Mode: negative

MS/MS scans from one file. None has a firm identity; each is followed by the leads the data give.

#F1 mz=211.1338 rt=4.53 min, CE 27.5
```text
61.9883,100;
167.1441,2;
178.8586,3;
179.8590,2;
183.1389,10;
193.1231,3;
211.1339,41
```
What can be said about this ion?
Composition C12H19O3-; not identified further. Much of the strong signal is not assigned to this ion.

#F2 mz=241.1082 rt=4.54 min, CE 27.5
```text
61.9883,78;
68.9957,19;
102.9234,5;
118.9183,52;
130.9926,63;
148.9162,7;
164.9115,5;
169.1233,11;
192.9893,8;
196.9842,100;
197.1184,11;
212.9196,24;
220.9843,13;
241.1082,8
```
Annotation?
Losses from the precursor: CO2 to 197.1184. No confident formula. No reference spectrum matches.

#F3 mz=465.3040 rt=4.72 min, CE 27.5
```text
68.8867,9;
68.9182,9;
69.0396,8;
96.9601,63 HO4S-;
465.3042,100 C27H45O4S- precursor
```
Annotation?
[M-H]- of C27H46O4S; probably cholesterol sulfate, CC(C)CCCC(C)C1CCC2C3CC=C4CC(OS(=O)(=O)O)CCC4(C)C3CCC12C or a near isomer. Confidence 0.80.
Possible structures for C27H46O4S [M-H]- (probability): cholesterol sulfate, CC(C)CCCC(C)C1CCC2C3CC=C4CC(OS(=O)(=O)O)CCC4(C)C3CCC12C 0.44; 5a-cholest-7-en-3b-ol sulfate, CC(C)CCCC(C)C1CCC2C3=CCC4CC(OS(=O)(=O)O)CCC4(C)C3CCC21C 0.05; something else 0.51

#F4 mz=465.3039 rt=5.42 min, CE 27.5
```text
68.8856,4;
78.9590,6;
96.9601,62 HO4S-;
152.9958,15;
283.2648,3 C18H35O2-;
465.3040,100 C27H45O4S- precursor
```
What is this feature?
Tentatively cholesterol sulfate, CC(C)CCCC(C)C1CCC2C3CC=C4CC(OS(=O)(=O)O)CCC4(C)C3CCC12C (C27H46O4S, [M-H]-). Confidence 0.50.
Possible structures for C27H46O4S [M-H]- (probability): cholesterol sulfate, CC(C)CCCC(C)C1CCC2C3CC=C4CC(OS(=O)(=O)O)CCC4(C)C3CCC12C 0.50; CC(CCC(C)(C)C)C1CCC2C3CC=C4CC(OS(=O)(=O)O)CCC4(C)C3CCC12C 0.11; CC(C)CCCC(C)C1CC2C3CC=C4CC(OS(=O)(=O)O)CCC4(C)C3CCC2(C)C1 0.04; something else 0.35

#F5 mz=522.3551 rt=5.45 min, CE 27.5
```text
61.9881,3;
78.9590,8 O3P-;
152.9959,12;
238.0486,5 C7H13NO6P-;
283.2641,100 C18H35O2-;
297.2433,24 C18H33O3-
```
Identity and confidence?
A weak lead: LPC 18:0, C26H54NO7P, [M-H]-. Confidence 0.54.

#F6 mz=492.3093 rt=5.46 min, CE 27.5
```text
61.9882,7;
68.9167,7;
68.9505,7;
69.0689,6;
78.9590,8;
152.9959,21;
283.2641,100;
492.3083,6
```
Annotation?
Candidate ion formulas, none certain: C24H47NO7P-, score 0.80. The first would be C24H48NO7P as [M-H]-. Assuming C24H47NO7P-: fragments: 283.2641 C18H35O2-, 78.9590 O3P-. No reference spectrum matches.

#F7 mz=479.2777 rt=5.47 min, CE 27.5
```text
78.9590,13 O3P-;
152.9958,32;
195.0061,8 C5H8O6P-;
283.2641,100 C18H35O2-;
437.2665,8 C21H42O7P- (C2H2O lost);
479.2739,10 C23H44O8P- precursor
```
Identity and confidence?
A weak lead: PA 20:0, C23H45O8P, [M-H]-. Confidence 0.55.

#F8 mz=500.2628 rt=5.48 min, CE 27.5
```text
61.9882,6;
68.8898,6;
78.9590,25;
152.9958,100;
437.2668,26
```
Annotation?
Candidate ion formulas, none certain: C21H43NO10P-, score 0.78. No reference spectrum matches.

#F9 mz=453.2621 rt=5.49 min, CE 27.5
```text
68.8591,20;
69.0711,16 C5H9-;
78.9590,33 O3P-;
98.3357,17;
152.9958,100
```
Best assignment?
Tentative composition C21H42O8P-. Confidence 0.73.

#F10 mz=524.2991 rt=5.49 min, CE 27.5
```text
78.9590,10 O3P-;
152.9962,10;
283.2640,100 C18H35O2-;
299.2578,14;
494.3257,10
```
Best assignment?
Likely the lipid LPS 18:0 (C24H48NO9P, [M-H]-). Confidence 0.78.

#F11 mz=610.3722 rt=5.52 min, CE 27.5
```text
68.8690,20;
68.9298,20;
69.0659,17;
87.0087,100 C3H3O3-
```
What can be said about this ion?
A weak lead: PC 20:0, C28H56NO8P, [M+HCOO]-. Confidence 0.53.

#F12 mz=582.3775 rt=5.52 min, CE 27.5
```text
68.8835,52;
68.9852,45;
101.0244,43 C4H5O3-;
283.2641,100 C18H35O2-
```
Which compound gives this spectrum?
Likely the lipid LPC 18:0 (C26H54NO7P, [M+CH3COO]-). Confidence 0.80.

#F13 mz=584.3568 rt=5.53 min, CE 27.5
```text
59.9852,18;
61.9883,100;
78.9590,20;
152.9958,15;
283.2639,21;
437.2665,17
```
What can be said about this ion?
Candidate ion formulas, none certain: C27H55NO10P-, score 0.84. Assuming C27H55NO10P-: main product ions: 437.2665 C21H42O7P-, 283.2639 C18H35O2-, 78.9590 O3P-. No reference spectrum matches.

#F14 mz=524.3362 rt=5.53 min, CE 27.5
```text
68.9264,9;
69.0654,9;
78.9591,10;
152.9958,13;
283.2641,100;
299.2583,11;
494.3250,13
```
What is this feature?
Losses from the precursor: CH2O to 494.3250. Candidate ion formulas, none certain: C25H51NO8P-, score 0.75. Assuming C25H51NO8P-: fragments: 494.3250 C24H49NO7P-, 299.2583 C18H35O3-, 283.2641 C18H35O2-, 78.9591 O3P-. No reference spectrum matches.

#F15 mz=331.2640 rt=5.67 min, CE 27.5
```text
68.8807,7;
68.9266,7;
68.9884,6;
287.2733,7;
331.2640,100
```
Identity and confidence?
Tentative composition C22H35O2-.

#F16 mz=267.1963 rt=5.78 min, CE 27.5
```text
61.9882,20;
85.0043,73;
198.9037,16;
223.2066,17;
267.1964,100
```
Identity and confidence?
Tentative composition C16H27O3-.

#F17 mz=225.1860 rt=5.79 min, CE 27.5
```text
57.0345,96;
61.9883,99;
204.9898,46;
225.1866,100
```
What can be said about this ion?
Composition C14H25O2-; not identified further.

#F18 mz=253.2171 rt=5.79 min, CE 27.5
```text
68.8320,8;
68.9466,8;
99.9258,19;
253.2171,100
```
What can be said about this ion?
Composition C16H29O2-; not identified further. This ion alone may not settle the call.

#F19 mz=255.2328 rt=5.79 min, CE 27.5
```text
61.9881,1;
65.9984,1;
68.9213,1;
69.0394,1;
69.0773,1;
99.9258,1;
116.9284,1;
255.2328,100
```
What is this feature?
Tentative composition C16H31O2-.

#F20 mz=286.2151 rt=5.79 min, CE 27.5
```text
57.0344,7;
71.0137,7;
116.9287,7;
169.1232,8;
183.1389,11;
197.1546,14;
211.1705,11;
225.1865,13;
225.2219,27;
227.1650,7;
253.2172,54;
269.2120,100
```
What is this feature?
Likely magnesium adduct ion: MgC18H30O-. Confidence 0.59.

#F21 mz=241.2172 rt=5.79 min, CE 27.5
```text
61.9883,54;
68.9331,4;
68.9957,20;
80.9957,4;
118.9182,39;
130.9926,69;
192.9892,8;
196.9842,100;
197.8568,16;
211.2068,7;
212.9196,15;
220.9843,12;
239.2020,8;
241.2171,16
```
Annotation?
Tentative composition C15H29O2-. Much of the strong signal is not assigned to this ion.

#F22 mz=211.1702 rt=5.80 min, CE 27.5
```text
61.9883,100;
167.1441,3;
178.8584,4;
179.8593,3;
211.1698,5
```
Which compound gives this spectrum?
Tentative composition C13H23O2-. Much of the strong signal is not assigned to this ion.

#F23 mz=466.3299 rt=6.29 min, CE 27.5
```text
68.8812,32;
69.0113,28;
69.0413,26;
78.9591,46 O3P-;
140.0116,29 C2H7NO4P-;
466.3302,100 C23H49NO6P- precursor
```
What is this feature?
Tentative composition C23H49NO6P-. Confidence 0.90.

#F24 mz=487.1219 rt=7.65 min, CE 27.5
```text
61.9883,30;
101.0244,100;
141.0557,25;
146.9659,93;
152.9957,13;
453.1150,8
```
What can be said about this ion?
No confident formula. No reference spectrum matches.

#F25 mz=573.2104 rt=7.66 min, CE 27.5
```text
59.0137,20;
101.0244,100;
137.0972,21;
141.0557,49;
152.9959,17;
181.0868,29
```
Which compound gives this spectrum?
No confident formula. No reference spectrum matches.

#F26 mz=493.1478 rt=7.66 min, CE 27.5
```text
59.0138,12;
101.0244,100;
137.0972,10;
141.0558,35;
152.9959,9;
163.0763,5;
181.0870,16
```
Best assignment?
No confident formula. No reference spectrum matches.

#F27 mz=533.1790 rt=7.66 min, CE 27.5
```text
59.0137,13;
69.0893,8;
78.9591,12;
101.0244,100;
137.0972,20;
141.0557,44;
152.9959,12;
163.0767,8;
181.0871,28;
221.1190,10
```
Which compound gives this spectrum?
Candidate ion formulas, none certain: C24H34ClO11-, score 0.12. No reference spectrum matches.

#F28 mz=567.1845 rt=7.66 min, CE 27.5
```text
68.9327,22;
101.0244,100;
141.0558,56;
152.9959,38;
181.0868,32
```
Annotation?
Candidate ion formulas, none certain: C23H36O14P-, score 0.68. Assuming C23H36O14P-: peaks explained: 181.0868 C10H13O3-, 141.0558 C7H9O3-, 101.0244 C4H5O3-. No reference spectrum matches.

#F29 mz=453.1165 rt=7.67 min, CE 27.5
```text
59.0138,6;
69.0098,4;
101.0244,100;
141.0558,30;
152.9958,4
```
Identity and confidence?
No confident formula. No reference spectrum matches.
